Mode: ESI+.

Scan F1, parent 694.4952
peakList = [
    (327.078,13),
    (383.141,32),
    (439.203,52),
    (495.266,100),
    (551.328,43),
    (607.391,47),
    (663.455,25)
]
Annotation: Formula candidates: C43H69NO4P+ 0.25. Losses from the precursor: CH5N to 663.455. Elutes at 748 s.

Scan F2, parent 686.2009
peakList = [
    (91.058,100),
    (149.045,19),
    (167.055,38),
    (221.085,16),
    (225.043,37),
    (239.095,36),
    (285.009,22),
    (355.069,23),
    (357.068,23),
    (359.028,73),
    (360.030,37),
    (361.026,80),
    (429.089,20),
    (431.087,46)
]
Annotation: By mass alone: 149.045 C5H9O5+. Elutes at 751 s.

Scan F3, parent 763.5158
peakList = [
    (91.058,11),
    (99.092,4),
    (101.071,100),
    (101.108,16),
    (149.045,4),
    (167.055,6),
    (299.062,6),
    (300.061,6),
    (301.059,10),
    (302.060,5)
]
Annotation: By mass alone: 101.108 C5H13N2+, 101.071 C4H9N2O+. Elutes at 748 s.

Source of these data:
Source given for the study: environmental samples
Instrument: Q Exactive
Preparation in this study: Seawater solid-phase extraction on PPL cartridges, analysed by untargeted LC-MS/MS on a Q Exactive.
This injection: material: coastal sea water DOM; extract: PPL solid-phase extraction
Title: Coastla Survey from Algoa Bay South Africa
